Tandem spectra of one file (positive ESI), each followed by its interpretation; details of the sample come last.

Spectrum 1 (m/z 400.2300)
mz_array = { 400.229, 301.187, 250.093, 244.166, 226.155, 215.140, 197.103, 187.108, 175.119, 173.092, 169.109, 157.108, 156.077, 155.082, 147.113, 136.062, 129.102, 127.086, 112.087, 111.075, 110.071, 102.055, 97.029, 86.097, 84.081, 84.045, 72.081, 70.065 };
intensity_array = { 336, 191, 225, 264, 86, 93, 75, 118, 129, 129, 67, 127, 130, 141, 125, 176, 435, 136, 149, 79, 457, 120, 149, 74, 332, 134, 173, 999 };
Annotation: Ion formula probably C16H30N7O5+. tR 19 s.
Assigned peaks: 400.229 C16H30N7O5+ (precursor); 301.187 C13H25N4O4+ (loss of C3H5N3O); 244.166 C11H22N3O3+; 226.155 C11H20N3O2+; 215.140 C10H19N2O3+; 197.103 C8H13N4O2+; 187.108 C8H15N2O3+; 175.119 C6H15N4O2+; 173.092 C7H13N2O3+; 169.109 C7H13N4O+; 157.108 C6H13N4O+; 156.077 C6H10N3O2+; 155.082 C7H11N2O2+; 147.113 C6H15N2O2+; 136.062 C5H6N5+; 127.086 C6H11N2O+; 112.087 C5H10N3+; 110.071 C5H8N3+; 102.055 C4H8NO2+; 97.029 C5H5O2+; 86.097 C5H12N+; 84.081 C5H10N+; 84.045 C4H6NO+; 72.081 C4H10N+; 70.065 C4H8N+

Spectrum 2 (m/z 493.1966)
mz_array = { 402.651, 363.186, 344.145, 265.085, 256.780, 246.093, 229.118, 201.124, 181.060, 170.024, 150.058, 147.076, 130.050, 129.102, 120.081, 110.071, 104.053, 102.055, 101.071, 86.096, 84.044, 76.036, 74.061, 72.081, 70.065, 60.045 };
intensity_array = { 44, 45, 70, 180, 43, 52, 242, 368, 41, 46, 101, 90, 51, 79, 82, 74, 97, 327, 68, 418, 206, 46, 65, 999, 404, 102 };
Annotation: By mass alone: 147.076 C5H11N2O3+, 130.050 C5H8NO3+, 120.081 C8H10N+, 110.071 C5H8N3+, 102.055 C4H8NO2+, 101.071 C4H9N2O+, 86.096 C5H12N+, 84.044 C4H6NO+, 74.061 C3H8NO+, 72.081 C4H10N+, 70.065 C4H8N+, 60.045 C2H6NO+. Often a marker: 86.096 (leucine or isoleucine immonium), 84.044 (glutamate or glutamine fragment), 70.065 (proline immonium); isomers are possible. Candidate ion formulas, none certain: C19H33N4O9S+ (score 0.29, explains 100%). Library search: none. tR 46 s.

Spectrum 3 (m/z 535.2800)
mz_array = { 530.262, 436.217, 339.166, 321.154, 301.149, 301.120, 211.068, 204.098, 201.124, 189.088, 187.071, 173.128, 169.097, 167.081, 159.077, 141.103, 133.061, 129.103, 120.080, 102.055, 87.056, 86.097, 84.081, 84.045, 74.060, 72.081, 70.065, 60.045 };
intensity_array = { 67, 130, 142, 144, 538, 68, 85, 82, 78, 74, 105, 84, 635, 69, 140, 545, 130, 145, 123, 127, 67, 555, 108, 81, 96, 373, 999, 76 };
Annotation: By mass alone: 169.097 C8H13N2O2+, 159.077 C6H11N2O3+, 141.103 C7H13N2O+, 120.080 C8H10N+, 102.055 C4H8NO2+, 87.056 C3H7N2O+, 86.097 C5H12N+, 84.081 C5H10N+, 84.045 C4H6NO+, 74.060 C3H8NO+, 72.081 C4H10N+, 70.065 C4H8N+, 60.045 C2H6NO+. Often a marker: 86.097 (leucine or isoleucine immonium), 70.065 (proline immonium); isomers are possible. No formula scored well. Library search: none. tR 46 s.

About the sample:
Species: Mus musculus
MS platform: Q Exactive
Method: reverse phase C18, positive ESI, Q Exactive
Material: stomach
Extract: methanol-water (1:1)
Study: ABX 3D Mouse Plates 1-16
